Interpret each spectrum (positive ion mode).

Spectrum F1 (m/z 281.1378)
221.1174 100 (C13H17O3+ (loss of C2H4O2)), 95.0492 54 (C6H7O+ (loss of C9H14O4)), 147.0440 45 (C9H7O2+ (loss of C6H14O3)), 127.1117 36 (C8H15O+ (loss of C7H6O4)), 165.0909 30 (C10H13O2+ (loss of C5H8O3)), 203.1066 26 (C13H15O2+ (loss of C2H6O3)), 155.1067 25 (C9H15O2+ (loss of C6H6O3)), 101.0597 25 (C5H9O2+ (loss of C10H12O3)),
137.0597 25 (C8H9O2+ (loss of C7H12O3)), 263.1275 22 (C15H19O4+ (loss of H2O)), 123.0804 21 (C8H11O+ (loss of C7H10O4)), 177.0910 20 (C11H13O2+ (loss of C4H8O3)), 109.0648 20 (C7H9O+ (loss of C8H12O4)), 183.1013 18 (C10H15O3+ (loss of C5H6O2)), 245.1537 17, 263.1635 17,
245.1169 17 (C15H17O3+ (loss of 2 H2O)), 281.1368 17 (precursor)
Annotation: C15H21O5+; most likely C15H20O5 as [M+H]+. No structure assigned. Observed at 2.7 min.
Ranked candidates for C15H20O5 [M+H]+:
  Phaseic acid, CC(C=CC1(O)C2(C)COC1(C)CC(=O)C2)=CC(=O)O, p=31%
  none of these, p=69%

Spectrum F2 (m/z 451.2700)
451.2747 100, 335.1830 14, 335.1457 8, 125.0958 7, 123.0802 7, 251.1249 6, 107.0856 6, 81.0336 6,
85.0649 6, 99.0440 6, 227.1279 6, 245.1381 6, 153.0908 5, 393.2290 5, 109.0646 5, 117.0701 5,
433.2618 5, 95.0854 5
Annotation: Precursor loses H2O to 433.2618. Low-mass fragments fit 117.0701 C9H9+, 107.0856 C8H11+, 95.0854 C7H11+. No formula scored well. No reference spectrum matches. Observed at 2.7 min.

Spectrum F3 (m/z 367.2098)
367.2104 100 (precursor), 99.0440 20 (C5H7O2+), 149.0597 13 (C9H9O2+), 165.0907 8 (C10H13O2+), 349.2011 7 (C20H29O5+ (loss of H2O)), 109.0648 7 (C7H9O+), 95.0854 7 (C7H11+), 123.0805 7 (C8H11O+),
71.0495 7 (C4H7O+), 107.0855 7 (C8H11+), 267.1570 7, 93.0700 6 (C7H9+), 81.0700 6 (C6H9+), 123.0419 6, 95.0491 6 (C6H7O+), 125.0960 5 (C8H13O+),
111.0804 5 (C7H11O+), 135.0803 5 (C9H11O+)
Annotation: C20H31O6+; most likely C20H30O6 as [M+H]+. No structure assigned. Observed at 2.8 min.

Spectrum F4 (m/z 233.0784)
233.0784 100 (precursor), 57.0340 19 (C3H5O+ (loss of C8H9NaO3)), 95.0855 8 (C7H11+ (loss of C4H3NaO4)), 175.1115 8, 215.1083 8, 81.0700 7 (C6H9+ (loss of C5H5NaO4)), 173.0957 6, 187.0278 6,
56.9653 6, 59.0496 5 (C3H7O+ (loss of C8H7NaO3)), 173.1323 5, 123.0802 5 (C8H11O+ (loss of C3H3NaO3)), 215.1431 5, 99.0441 5 (C5H7O2+ (loss of C6H7NaO2)), 93.0700 5 (C7H9+ (loss of C4H5NaO4)), 202.1033 5,
200.0881 4, 133.1011 4
Annotation: C11H14NaO4+; most likely C11H14O4 as [M+Na]+. No structure assigned. Observed at 2.7 min.
Ranked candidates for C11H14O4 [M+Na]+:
  COc1ccc(CCC(=O)O)cc1OC, p=8%
  CC12C(=O)OC(=O)C1(C)C1CCCC2O1, p=3%
  none of these, p=89%

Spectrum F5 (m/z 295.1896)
209.1171 100 (C12H17O3+ (loss of C5H10O)), 125.0596 27 (C7H9O2+ (loss of C10H18O2)), 127.1116 22 (C8H15O+ (loss of C9H12O3)), 191.1065 15 (C12H15O2+ (loss of C5H12O2)), 210.1205 14, 163.1117 14 (C11H15O+ (loss of C6H12O3)), 121.1011 14 (C9H13+ (loss of C8H14O4)), 95.0855 14 (C7H11+),
181.1222 11 (C11H17O2+ (loss of C6H10O2)), 71.0494 10 (C4H7O+), 155.1065 10 (C9H15O2+ (loss of C8H12O2)), 295.1886 9 (precursor), 277.1791 8 (C17H25O3+ (loss of H2O)), 69.0338 7 (C4H5O+), 135.1167 6 (C10H15+ (loss of C7H12O4)), 123.0803 6 (C8H11O+ (loss of C9H16O3)),
93.0699 5 (C7H9+), 97.0648 5 (C6H9O+ (loss of C11H18O3))
Annotation: C17H27O4+; most likely C17H26O4 as [M+H]+. No structure assigned. Observed at 2.8 min.

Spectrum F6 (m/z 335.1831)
335.1826 100 (precursor), 125.0960 8 (C8H13O+), 95.0855 5 (C7H11+), 107.0856 4 (C8H11+), 85.0648 4 (C5H9O+), 123.0804 4 (C8H11O+), 81.0699 4 (C6H9+), 271.0853 4,
109.1012 4 (C8H13+), 109.0647 3 (C7H9O+), 93.0698 3 (C7H9+), 151.1116 3 (C10H15O+ (loss of C7H13NaO4)), 111.0803 3 (C7H11O+), 99.0805 3 (C6H11O+), 99.0440 3 (C5H7O2+), 137.0960 3 (C9H13O+ (loss of C8H15NaO4)),
149.0598 3 (C9H9O2+ (loss of C8H19NaO3)), 195.1373 2 (C12H19O2+ (loss of C5H9NaO3))
Annotation: Ion formula probably C17H28NaO5+. A better scan would help confirm this. Observed at 2.8 min.

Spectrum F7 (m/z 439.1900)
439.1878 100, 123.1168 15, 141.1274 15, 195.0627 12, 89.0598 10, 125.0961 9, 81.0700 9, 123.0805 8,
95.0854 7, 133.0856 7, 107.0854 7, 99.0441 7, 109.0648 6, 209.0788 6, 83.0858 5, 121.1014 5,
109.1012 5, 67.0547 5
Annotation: Low-mass fragments fit 123.1168 C9H15+, 121.1014 C9H13+, 109.1012 C8H13+, 107.0854 C8H11+, 95.0854 C7H11+, 89.0598 C4H9O2+, 83.0858 C6H11+, 81.0700 C6H9+, 67.0547 C5H7+. No formula scored well. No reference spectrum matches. Observed at 2.8 min.

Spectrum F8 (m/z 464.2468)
227.1278 100 (C12H19O4+), 139.0753 90 (C8H11O2+), 167.0702 56 (C9H11O3+), 245.1381 44 (C12H21O5+), 125.0960 31 (C8H13O+), 429.2113 30 (C21H33O9+ (loss of H2O + NH3)), 189.1121 26 (C9H17O4+), 411.2003 25 (C21H31O8+ (loss of 2 H2O + NH3)),
241.1069 23 (C12H17O5+), 97.1011 16 (C7H13+), 111.0804 13 (C7H11O+), 228.1311 13, 93.0699 11 (C7H9+), 259.1168 9 (C12H19O6+), 121.0647 9 (C8H9O+), 140.0786 8,
171.1017 8 (C9H15O3+), 430.2136 8
Annotation: Ion formula probably C21H38NO10+. Observed at 2.7 min.

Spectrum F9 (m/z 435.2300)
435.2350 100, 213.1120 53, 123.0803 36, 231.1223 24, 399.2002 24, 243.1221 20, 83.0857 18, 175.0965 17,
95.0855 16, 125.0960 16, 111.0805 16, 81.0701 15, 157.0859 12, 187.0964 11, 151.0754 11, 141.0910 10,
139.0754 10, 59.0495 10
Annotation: Low-mass fragments fit 95.0855 C7H11+, 83.0857 C6H11+, 81.0701 C6H9+, 59.0495 C3H7O+. Formula candidates: C24H36O5P+, score 0.09. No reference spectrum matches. Observed at 2.7 min.

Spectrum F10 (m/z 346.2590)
251.1640 100 (C15H23O3+ (loss of C3H13NO2)), 149.0597 85 (C9H9O2+ (loss of C9H27NO3)), 311.2210 84 (C18H31O4+ (loss of H2O + NH3)), 275.1997 81 (C18H27O2+ (loss of H9NO3)), 123.0804 73 (C8H11O+), 125.0960 70 (C8H13O+), 293.2103 66 (C18H29O3+ (loss of 2 H2O + NH3)), 95.0855 65 (C7H11+),
155.1066 58 (C9H15O2+ (loss of C9H21NO3)), 225.1122 55, 127.1117 52 (C8H15O+), 189.1272 51 (C13H17O+ (loss of C5H19NO4)), 107.0855 50 (C8H11+), 93.0699 49 (C7H9+), 99.0440 48 (C5H7O2+), 151.1116 48 (C10H15O+ (loss of C8H21NO4)),
83.0856 46 (C6H11+), 81.0700 45 (C6H9+)
Annotation: Ion formula probably C18H36NO5+. A better scan would help confirm this. Observed at 2.7 min.

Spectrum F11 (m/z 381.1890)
381.1880 100 (precursor), 115.0754 34 (C6H11O2+), 59.0496 32 (C3H7O+), 123.0415 14 (C5H8NaO2+), 99.0439 12 (C5H7O2+), 97.0648 12 (C6H9O+), 95.0855 10 (C7H11+), 123.0805 9 (C8H11O+),
109.0651 8 (C7H9O+), 107.0853 8 (C8H11+), 125.0962 8 (C8H13O+), 117.0908 8 (C6H13O2+), 149.0601 7 (C9H9O2+), 93.0699 7 (C7H9+), 85.0648 7 (C5H9O+), 95.0493 7 (C6H7O+),
165.0910 6 (C10H13O2+), 121.1012 6 (C9H13+)
Annotation: Ion formula probably C18H30NaO7+. Observed at 2.7 min.

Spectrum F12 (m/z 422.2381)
227.1278 100 (C12H19O4+ (loss of C7H17NO5)), 387.2013 71 (C19H31O8+ (loss of H2O + NH3)), 143.0702 45 (C7H11O3+), 213.1120 45 (C11H17O4+), 245.1382 39 (C12H21O5+ (loss of C7H15NO4)), 125.0960 36 (C8H13O+), 199.0963 36 (C10H15O4+), 217.1071 34 (C10H17O5+),
189.1120 34 (C9H17O4+), 83.0856 24 (C6H11+), 97.1012 20 (C7H13+), 175.0966 19 (C8H15O4+), 123.0416 18, 388.2048 18, 231.1224 18 (C11H19O5+ (loss of C8H17NO4)), 269.1740 15 (C15H25O4+ (loss of C4H11NO5)),
69.0702 14 (C5H9+), 111.0804 14 (C7H11O+)
Annotation: Ion formula probably C19H36NO9+. Observed at 2.8 min.

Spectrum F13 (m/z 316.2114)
149.0597 100 (C9H9O2+ (loss of C7H21NO3)), 281.1741 32 (C16H25O4+ (loss of H2O + NH3)), 105.0335 21 (C7H5O+), 150.0631 15, 127.1117 15 (C8H15O+ (loss of C8H15NO4)), 99.0440 15 (C5H7O2+), 155.1066 13 (C9H15O2+ (loss of C7H15NO3)), 263.1638 13 (C16H23O3+ (loss of 2 H2O + NH3)),
195.1014 12, 245.1535 10 (C16H21O2+ (loss of H9NO3)), 74.0603 8, 71.0494 7 (C4H7O+), 177.0910 7, 282.1777 6, 95.0491 6 (C6H7O+), 200.0915 6 (C9H14NO4+ (loss of C7H16O)),
211.0756 5, 183.1015 5 (C10H15O3+ (loss of C6H15NO2))
Annotation: C16H30NO5+; most likely C16H26O5 as [M+NH4]+. No structure assigned. Observed at 2.8 min.

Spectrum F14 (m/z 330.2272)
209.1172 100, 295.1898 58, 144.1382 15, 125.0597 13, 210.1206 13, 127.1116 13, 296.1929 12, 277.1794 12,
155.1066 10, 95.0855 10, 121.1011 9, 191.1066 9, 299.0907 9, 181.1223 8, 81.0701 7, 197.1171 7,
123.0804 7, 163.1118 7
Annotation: C17H32NO5+; most likely C17H28O5 as [M+NH4]+. No structure assigned. Some main peaks are unassigned, so the spectrum may be mixed. Observed at 2.8 min.

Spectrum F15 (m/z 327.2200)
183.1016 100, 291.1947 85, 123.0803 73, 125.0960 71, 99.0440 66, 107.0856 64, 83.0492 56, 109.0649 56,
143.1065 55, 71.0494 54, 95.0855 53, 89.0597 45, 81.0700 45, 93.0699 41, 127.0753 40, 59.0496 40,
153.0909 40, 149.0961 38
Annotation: Low-mass fragments fit 107.0856 C8H11+, 95.0855 C7H11+, 93.0699 C7H9+, 89.0597 C4H9O2+, 81.0700 C6H9+, 59.0496 C3H7O+. No formula scored well. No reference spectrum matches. Observed at 2.7 min.

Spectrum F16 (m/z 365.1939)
365.1930 100 (precursor), 259.1325 34 (C16H19O3+ (loss of C4H10O3)), 149.0598 12 (C9H9O2+), 99.0441 9 (C5H7O2+), 195.0992 6, 121.0284 6 (C7H5O2+), 105.0335 6 (C7H5O+), 347.1842 6 (C20H27O5+ (loss of H2O)),
260.1359 6, 109.0648 6 (C7H9O+), 95.0855 5 (C7H11+), 123.0801 5 (C8H11O+), 107.0854 5 (C8H11+), 123.0418 5, 125.0960 5 (C8H13O+), 83.0492 5 (C5H7O+),
85.0650 5 (C5H9O+), 95.0491 5 (C6H7O+)
Annotation: Ion formula probably C20H29O6+. A better scan would help confirm this. Observed at 2.8 min.

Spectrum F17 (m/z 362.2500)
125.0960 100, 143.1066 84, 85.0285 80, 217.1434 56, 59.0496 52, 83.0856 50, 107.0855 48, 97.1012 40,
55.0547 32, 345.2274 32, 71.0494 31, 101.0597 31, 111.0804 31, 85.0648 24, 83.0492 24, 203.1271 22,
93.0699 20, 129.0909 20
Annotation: Low-mass fragments fit 107.0855 C8H11+, 97.1012 C7H13+, 93.0699 C7H9+, 85.0285 C4H5O2+, 83.0856 C6H11+, 59.0496 C3H7O+, 55.0547 C4H7+. No formula scored well. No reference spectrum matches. Observed at 2.7 min.

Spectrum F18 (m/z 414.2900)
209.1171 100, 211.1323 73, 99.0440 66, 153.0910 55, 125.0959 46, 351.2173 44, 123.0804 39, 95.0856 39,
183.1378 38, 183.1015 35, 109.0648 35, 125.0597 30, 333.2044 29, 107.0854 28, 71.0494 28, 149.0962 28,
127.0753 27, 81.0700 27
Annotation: Low-mass fragments fit 107.0854 C8H11+, 95.0856 C7H11+, 81.0700 C6H9+. No formula scored well. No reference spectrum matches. Observed at 2.7 min.

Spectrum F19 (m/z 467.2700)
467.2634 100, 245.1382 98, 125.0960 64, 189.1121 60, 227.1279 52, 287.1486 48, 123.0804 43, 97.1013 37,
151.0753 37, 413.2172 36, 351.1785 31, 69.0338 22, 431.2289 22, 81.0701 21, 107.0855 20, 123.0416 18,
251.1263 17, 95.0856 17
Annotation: Low-mass fragments fit 107.0855 C8H11+, 97.1013 C7H13+, 95.0856 C7H11+, 81.0701 C6H9+. No formula scored well. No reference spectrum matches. Observed at 2.7 min.

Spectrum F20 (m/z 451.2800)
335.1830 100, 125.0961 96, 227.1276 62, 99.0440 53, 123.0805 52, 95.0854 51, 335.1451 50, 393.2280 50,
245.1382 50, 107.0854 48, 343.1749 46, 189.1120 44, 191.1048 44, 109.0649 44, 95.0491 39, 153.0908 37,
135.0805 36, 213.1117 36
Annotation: Low-mass fragments fit 107.0854 C8H11+, 95.0854 C7H11+. Formula candidates: C24H39N2O6+, score 0.27. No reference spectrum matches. Observed at 2.8 min.

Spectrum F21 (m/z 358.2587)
209.1171 100, 295.1897 83 (C17H27O4+ (loss of C2H9NO)), 296.1934 21, 95.0855 17 (C7H11+), 277.1790 16 (C17H25O3+ (loss of C2H11NO2)), 127.1116 15 (C8H15O+), 99.0440 14 (C5H7O2+), 153.0911 14 (C9H13O2+),
125.0960 13 (C8H13O+), 210.1206 12, 125.0597 12 (C7H9O2+), 123.0804 12 (C8H11O+), 107.0855 12 (C8H11+), 109.0648 11 (C7H9O+), 305.1737 11, 155.1064 11 (C9H15O2+),
81.0700 11 (C6H9+), 59.0496 11 (C3H7O+)
Annotation: Ion formula probably C19H36NO5+. Observed at 2.8 min.

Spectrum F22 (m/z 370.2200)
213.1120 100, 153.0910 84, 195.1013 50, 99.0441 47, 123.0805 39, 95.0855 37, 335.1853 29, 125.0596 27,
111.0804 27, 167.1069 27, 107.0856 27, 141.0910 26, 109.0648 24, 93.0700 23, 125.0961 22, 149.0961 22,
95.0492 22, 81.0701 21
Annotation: Formula candidates: C19H32NO6+, score 0.57. Under C19H32NO6+: assigned ions: 335.1853 C19H27O5+, 213.1120 C11H17O4+, 195.1013 C11H15O3+, 167.1069 C10H15O2+, 153.0910 C9H13O2+, 149.0961 C10H13O+, 141.0910 C8H13O2+, 125.0961 C8H13O+, 125.0596 C7H9O2+, 123.0805 C8H11O+, 111.0804 C7H11O+, 109.0648 C7H9O+, 107.0856 C8H11+, 99.0441 C5H7O2+, 95.0855 C7H11+, 95.0492 C6H7O+, 93.0700 C7H9+, 81.0701 C6H9+. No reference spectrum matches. Observed at 2.7 min.

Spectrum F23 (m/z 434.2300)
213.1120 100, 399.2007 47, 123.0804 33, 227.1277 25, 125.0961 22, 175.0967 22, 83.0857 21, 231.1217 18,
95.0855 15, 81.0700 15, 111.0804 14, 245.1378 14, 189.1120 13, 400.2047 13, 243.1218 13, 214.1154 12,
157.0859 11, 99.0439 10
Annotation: Low-mass fragments fit 95.0855 C7H11+, 83.0857 C6H11+, 81.0700 C6H9+. No formula scored well. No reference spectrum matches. Observed at 2.8 min.

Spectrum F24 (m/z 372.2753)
291.1946 100 (C18H27O3+ (loss of C2H11NO2)), 273.1843 85 (C18H25O2+ (loss of C2H13NO3)), 99.0440 58 (C5H7O2+), 135.0804 46 (C9H11O+), 147.1167 43 (C11H15+), 125.0960 35 (C8H13O+), 215.1433 30, 127.0754 22 (C7H11O2+),
149.0596 21 (C9H9O2+), 143.1066 21 (C8H15O2+), 101.0597 20 (C5H9O2+), 292.1982 20, 107.0854 20 (C8H11+), 97.1011 20 (C7H13+), 111.0440 20 (C6H7O2+), 123.0804 19 (C8H11O+),
133.1011 18 (C10H13+), 274.1880 18
Annotation: C20H38NO5+; most likely C20H34O5 as [M+NH4]+. No structure assigned. A better scan would help confirm this. Observed at 2.7 min.

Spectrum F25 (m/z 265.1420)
265.1413 100 (precursor), 99.0440 38 (C5H7O2+ (loss of C10H14O2)), 207.1015 28 (C12H15O3+ (loss of C3H6O)), 87.0441 27 (C4H7O2+ (loss of C11H14O2)), 247.1328 18 (C15H19O3+ (loss of H2O)), 161.0961 17 (C11H13O+ (loss of C4H8O3)), 109.0647 16 (C7H9O+ (loss of C8H12O3)), 205.1220 15 (C13H17O2+ (loss of C2H4O2)),
93.0700 14 (C7H9+ (loss of C8H12O4)), 123.0806 14 (C8H11O+ (loss of C7H10O3)), 121.1013 14 (C9H13+ (loss of C6H8O4)), 173.0595 14, 145.1012 14 (C11H13+ (loss of C4H8O4)), 99.0805 13 (C6H11O+ (loss of C9H10O3)), 81.0701 13 (C6H9+ (loss of C9H12O4)), 107.0856 13 (C8H11+ (loss of C7H10O4)),
137.0957 13 (C9H13O+ (loss of C6H8O3)), 71.0859 13 (C5H11+ (loss of C10H10O4))
Annotation: Ion formula C15H21O4+; adduct and structure open. A better scan would help confirm this. Observed at 2.7 min.

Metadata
Sample origin: Homo sapiens
Instrument: Q Exactive
Study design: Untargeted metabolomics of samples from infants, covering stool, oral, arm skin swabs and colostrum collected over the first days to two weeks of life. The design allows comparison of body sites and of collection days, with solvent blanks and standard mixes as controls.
Extract: ethanol-water (9:1)
Method: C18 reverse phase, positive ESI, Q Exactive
Material: oral cavity swab
Time: day 5
